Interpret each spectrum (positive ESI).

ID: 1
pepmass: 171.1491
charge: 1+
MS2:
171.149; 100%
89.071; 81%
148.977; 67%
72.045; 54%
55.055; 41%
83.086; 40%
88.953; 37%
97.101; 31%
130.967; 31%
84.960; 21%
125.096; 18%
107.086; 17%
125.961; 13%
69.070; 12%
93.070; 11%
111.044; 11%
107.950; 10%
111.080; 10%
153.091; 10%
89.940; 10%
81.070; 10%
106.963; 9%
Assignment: Ion C9H19N2O+, likely [M+H]+ of C9H18N2O; structure open. Retention time: 1.2 min.
Candidates for C9H18N2O [M+H]+, with the chance of each: 3-Cyclohexyl-1,1-dimethylurea, CN(C)C(=O)NC1CCCCC1 0.11 | something else 0.89
Peak assignments: 171.149 C9H19N2O+ precursor | 125.096 C8H13O+ loss of CH6N2 | 111.080 C7H11O+ loss of C2H8N2 | 107.086 C8H11+ loss of CH8N2O | 97.101 C7H13+ loss of C2H6N2O | 93.070 C7H9+ loss of C2H10N2O | 89.071 C3H9N2O+ loss of C6H10 | 83.086 C6H11+ loss of C3H8N2O | 81.070 C6H9+ loss of C3H10N2O | 72.045 C3H6NO+ loss of C6H13N | 69.070 C5H9+ | 55.055 C4H7+

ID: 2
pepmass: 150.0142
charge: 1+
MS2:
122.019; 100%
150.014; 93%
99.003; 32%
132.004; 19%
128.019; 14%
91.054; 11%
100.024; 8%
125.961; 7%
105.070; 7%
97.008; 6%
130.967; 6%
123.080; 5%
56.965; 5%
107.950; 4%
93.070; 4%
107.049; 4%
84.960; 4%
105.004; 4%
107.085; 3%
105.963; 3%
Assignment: Losses from the precursor: H2O to 132.004, CO to 122.019. Retention time: 1.2 min.

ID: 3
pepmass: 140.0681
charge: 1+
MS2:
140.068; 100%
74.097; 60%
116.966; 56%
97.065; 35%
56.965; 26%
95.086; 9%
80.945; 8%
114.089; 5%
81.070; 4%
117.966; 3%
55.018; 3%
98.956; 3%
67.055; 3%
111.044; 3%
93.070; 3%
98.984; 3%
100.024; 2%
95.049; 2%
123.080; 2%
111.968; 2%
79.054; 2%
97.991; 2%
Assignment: Tentative composition C5H11NNaO2+. This spectrum alone may not be enough to confirm it. Much of the strong signal is not assigned to this ion. Retention time: 1.2 min.

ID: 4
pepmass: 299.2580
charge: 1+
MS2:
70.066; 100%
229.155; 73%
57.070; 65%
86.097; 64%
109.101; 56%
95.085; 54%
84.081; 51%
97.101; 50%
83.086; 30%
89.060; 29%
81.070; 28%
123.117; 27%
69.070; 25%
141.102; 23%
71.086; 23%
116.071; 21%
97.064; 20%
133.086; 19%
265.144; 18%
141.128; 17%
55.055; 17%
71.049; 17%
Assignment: By mass alone: 141.128 C9H17O+, 133.086 C6H13O3+, 123.117 C9H15+, 109.101 C8H13+, 97.101 C7H13+, 95.085 C7H11+, 89.060 C4H9O2+, 86.097 C5H12N+, 84.081 C5H10N+, 83.086 C6H11+, 81.070 C6H9+, 71.086 C5H11+, 71.049 C4H7O+, 70.066 C4H8N+, 69.070 C5H9+, 57.070 C4H9+, 55.055 C4H7+. Retention time: 1.2 min.

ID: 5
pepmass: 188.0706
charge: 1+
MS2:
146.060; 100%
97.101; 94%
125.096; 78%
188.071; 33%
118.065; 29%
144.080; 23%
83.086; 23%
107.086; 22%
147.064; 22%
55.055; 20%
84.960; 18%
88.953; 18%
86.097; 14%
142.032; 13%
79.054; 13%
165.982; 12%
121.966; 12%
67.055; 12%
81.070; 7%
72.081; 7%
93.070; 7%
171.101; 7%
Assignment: Tentative composition C11H10NO2+. Much of the strong signal is not assigned to this ion. Retention time: 1.2 min.

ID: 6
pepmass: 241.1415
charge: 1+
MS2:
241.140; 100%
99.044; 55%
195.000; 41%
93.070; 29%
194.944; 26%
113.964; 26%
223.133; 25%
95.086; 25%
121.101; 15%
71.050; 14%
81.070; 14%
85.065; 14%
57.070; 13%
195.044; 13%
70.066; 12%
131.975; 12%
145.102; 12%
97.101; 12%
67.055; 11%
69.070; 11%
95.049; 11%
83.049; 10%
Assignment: By mass alone: 99.044 C5H7O2+, 97.101 C7H13+, 85.065 C5H9O+, 71.050 C4H7O+, 70.066 C4H8N+, 69.070 C5H9+, 57.070 C4H9+. Retention time: 1.2 min.

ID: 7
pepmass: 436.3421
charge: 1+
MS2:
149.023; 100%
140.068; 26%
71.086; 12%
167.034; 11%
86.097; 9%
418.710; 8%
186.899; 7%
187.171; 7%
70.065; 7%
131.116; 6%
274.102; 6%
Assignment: Tentative composition C26H46NO4+. Class: Benzene and substituted derivatives. Retention time: 1.2 min.
Peak assignments: 167.034 C8H7O4+ | 149.023 C8H5O3+ | 86.097 C5H12N+ | 71.086 C5H11+ | 70.065 C4H8N+

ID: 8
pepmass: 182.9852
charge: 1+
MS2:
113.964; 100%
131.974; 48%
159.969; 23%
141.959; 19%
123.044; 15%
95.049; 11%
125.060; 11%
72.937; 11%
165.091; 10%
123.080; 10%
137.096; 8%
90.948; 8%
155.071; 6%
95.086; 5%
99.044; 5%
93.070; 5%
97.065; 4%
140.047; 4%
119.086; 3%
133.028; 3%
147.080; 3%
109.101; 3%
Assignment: Probably not a sample metabolite as such: iron adduct ion, FeC5H7N2O2+. A better scan would help confirm this. Retention time: 1.2 min.

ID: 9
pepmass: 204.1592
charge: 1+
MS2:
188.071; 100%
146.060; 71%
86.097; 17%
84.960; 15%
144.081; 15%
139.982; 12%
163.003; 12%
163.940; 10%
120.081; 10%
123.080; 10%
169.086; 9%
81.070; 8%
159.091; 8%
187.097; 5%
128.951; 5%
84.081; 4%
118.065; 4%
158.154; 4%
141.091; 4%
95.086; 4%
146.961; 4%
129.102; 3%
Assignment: Composition C10H22NO3+; not identified further. A better scan would help confirm this. Much of the strong signal is not assigned to this ion. Retention time: 1.2 min.

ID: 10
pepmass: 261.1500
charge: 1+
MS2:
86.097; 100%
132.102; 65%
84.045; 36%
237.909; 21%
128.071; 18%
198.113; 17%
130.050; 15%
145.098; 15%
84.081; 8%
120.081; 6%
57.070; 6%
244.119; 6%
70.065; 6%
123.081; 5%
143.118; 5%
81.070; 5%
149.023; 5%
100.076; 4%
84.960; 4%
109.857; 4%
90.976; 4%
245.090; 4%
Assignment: By mass alone: 57.070 C4H9+. Retention time: 1.2 min.

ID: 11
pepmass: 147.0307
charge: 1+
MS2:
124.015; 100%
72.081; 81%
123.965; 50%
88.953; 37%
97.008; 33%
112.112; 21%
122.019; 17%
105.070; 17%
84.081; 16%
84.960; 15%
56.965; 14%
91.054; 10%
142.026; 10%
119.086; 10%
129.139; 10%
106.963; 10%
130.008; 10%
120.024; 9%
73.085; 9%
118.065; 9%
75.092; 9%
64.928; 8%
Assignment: Not annotated. Retention time: 1.3 min.

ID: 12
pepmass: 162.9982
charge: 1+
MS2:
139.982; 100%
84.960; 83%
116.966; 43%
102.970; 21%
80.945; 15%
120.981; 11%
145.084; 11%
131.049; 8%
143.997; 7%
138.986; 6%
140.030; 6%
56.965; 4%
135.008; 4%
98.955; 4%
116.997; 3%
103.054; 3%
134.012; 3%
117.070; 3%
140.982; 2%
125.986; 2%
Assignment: Reads as inorganic or metal-containing ion. A better scan would help confirm this. Retention time: 1.3 min.

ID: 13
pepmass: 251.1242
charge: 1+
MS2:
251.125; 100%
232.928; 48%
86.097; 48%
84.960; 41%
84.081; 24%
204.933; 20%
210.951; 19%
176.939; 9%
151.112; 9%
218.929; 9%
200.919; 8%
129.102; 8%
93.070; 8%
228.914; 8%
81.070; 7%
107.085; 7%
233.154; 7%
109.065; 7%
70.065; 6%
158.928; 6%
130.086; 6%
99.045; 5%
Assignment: By mass alone: 130.086 C6H12NO2+, 109.065 C7H9O+, 107.085 C8H11+, 99.045 C5H7O2+, 93.070 C7H9+, 86.097 C5H12N+, 84.081 C5H10N+, 81.070 C6H9+, 70.065 C4H8N+. Retention time: 1.3 min.

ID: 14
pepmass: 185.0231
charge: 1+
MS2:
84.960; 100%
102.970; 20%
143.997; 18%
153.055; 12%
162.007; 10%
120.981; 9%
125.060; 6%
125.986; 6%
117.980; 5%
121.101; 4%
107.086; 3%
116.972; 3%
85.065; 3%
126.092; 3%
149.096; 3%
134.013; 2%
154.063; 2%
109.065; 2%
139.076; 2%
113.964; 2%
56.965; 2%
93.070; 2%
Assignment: Probably not a sample metabolite as such: calcium adduct ion, CaC6H8N3Na+. Retention time: 1.3 min.

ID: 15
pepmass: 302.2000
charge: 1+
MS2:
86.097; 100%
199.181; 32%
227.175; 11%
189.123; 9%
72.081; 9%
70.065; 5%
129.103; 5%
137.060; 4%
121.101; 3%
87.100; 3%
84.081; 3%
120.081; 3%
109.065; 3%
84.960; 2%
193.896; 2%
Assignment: By mass alone: 86.097 C5H12N+, 72.081 C4H10N+, 70.065 C4H8N+. Retention time: 1.3 min.

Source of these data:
Sample origin: Homo sapiens
MS platform: Q Exactive
Sample: method: C18 positive ESI, Q Exactive; clinical group: healthy; extract: ethanol-water (9:1); material: feces
Study: Amerindians UrbanizationGradient
